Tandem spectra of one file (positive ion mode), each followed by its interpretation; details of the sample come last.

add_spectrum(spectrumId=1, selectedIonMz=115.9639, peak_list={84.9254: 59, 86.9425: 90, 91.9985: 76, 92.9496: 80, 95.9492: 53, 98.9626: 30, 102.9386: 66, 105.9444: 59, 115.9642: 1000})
Reads as inorganic or metal-containing ion. A better scan would help confirm this. Observed at 598 s.

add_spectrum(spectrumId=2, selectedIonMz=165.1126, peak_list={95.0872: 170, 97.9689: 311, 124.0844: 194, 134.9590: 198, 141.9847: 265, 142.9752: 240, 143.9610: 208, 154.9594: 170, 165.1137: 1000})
Tentative composition C8H13N4+. A better scan would help confirm this. Much of the strong signal is not assigned to this ion. Observed at 598 s.

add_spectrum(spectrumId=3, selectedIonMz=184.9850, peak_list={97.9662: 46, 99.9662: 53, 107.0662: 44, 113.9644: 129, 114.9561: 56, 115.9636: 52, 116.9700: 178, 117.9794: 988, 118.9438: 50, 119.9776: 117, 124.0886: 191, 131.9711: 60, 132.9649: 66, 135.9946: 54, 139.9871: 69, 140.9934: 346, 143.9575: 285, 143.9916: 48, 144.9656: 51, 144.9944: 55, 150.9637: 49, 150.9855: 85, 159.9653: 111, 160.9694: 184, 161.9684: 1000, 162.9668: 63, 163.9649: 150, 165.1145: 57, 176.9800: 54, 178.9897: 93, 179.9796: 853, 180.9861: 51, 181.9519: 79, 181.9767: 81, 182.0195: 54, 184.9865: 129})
Reads as inorganic or metal-containing ion. Observed at 599 s.

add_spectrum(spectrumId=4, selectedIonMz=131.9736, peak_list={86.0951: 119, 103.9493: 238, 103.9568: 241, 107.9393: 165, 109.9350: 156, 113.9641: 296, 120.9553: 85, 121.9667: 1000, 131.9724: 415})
Reads as inorganic or metal-containing ion. Observed at 599 s.

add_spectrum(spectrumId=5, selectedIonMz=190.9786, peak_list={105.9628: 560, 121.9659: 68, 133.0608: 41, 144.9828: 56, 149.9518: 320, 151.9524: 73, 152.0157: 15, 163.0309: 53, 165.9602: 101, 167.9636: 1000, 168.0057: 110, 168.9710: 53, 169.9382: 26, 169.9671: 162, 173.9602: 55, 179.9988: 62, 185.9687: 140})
Reads as inorganic or metal-containing ion. Observed at 600 s.

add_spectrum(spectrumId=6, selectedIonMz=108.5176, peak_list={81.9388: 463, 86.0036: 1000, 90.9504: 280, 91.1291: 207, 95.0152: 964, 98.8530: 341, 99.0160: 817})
Reads as inorganic or metal-containing ion. A better scan would help confirm this. Observed at 600 s.

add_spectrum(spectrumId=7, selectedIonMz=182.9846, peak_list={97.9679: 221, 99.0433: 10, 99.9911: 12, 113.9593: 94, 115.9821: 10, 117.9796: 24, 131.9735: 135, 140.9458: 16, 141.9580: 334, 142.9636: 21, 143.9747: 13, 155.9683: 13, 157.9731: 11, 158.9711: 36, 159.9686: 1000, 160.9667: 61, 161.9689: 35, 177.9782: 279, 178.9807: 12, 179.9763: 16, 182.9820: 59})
Reads as inorganic or metal-containing ion. Observed at 600 s.

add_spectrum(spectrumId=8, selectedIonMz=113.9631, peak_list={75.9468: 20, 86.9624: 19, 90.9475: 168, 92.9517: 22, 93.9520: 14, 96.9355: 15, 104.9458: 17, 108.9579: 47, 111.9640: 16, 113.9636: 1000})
Reads as inorganic or metal-containing ion. Observed at 601 s.

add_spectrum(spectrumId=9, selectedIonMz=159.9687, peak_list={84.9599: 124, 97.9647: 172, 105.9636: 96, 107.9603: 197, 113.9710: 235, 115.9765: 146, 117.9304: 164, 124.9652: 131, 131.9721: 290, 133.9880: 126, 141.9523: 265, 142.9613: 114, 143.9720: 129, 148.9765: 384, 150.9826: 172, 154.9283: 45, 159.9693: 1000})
Tentative composition C4H2NO4S+. A better scan would help confirm this. Much of the strong signal is not assigned to this ion. Observed at 601 s.

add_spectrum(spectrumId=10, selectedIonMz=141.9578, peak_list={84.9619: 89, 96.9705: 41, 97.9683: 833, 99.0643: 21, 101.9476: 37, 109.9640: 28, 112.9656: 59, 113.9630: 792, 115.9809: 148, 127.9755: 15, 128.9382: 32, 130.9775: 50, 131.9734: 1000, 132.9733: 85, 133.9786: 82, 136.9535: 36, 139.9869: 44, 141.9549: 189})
Reads as inorganic or metal-containing ion. Observed at 601 s.

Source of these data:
Organism or sample type: Homo sapiens
Mass spectrometer: maXis
Preparation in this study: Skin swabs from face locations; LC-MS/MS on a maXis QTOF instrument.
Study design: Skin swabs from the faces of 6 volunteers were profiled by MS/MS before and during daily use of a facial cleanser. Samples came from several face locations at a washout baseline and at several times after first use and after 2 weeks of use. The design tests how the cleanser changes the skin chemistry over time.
This injection: time: day 14, 84 hours after use; material: facial skin swab; treatment: Colgate facial cleanser
Study: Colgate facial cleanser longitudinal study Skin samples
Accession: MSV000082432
